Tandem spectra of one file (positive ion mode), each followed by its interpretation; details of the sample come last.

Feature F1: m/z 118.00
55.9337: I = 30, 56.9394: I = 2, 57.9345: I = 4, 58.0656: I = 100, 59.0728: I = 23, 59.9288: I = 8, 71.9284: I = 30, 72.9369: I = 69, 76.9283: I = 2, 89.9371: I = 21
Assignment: Likely inorganic or metal-containing ion. (p = 0.80). Retention 626 s.

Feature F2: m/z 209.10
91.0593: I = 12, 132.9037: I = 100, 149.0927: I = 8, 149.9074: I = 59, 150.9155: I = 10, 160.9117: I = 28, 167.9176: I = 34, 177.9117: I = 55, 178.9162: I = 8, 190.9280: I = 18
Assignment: Likely inorganic or metal-containing ion. (p = 0.80). Retention 626 s.

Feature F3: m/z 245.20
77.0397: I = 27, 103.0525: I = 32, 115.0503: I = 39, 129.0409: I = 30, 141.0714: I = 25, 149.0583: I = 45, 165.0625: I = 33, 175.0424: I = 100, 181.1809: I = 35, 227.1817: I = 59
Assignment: Likely inorganic or metal-containing ion. This scan alone may not settle the call. (p = 0.78). Retention 626 s.

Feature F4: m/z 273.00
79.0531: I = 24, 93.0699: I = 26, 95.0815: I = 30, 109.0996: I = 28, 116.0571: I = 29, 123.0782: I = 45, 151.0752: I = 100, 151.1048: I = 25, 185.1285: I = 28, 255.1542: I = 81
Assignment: Likely inorganic or metal-containing ion. This scan alone may not settle the call. (p = 0.78). Retention 627 s.

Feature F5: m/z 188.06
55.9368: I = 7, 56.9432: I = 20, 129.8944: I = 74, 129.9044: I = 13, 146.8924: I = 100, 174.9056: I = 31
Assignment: Likely inorganic or metal-containing ion. (p = 0.80). Retention 627 s.

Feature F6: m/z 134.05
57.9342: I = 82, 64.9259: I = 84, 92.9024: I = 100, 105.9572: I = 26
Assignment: Likely inorganic or metal-containing ion. (p = 0.80). Retention 627 s.

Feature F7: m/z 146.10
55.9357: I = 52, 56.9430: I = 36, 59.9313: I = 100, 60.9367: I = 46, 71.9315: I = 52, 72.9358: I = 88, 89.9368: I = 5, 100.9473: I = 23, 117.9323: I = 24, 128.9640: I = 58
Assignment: Likely inorganic or metal-containing ion. (p = 0.80). Retention 628 s.

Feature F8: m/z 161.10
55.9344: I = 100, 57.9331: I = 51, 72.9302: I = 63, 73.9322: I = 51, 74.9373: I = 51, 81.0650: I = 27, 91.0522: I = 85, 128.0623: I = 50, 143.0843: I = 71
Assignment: Likely inorganic or metal-containing ion. This scan alone may not settle the call. (p = 0.78) The spectrum may be mixed. Retention 628 s.

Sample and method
Organism: Mus musculus
Instrument: ABI Sciex 5600 TripleTOF
Genotype: wild type
Material: serum
Treatment: none (chow diet)
Run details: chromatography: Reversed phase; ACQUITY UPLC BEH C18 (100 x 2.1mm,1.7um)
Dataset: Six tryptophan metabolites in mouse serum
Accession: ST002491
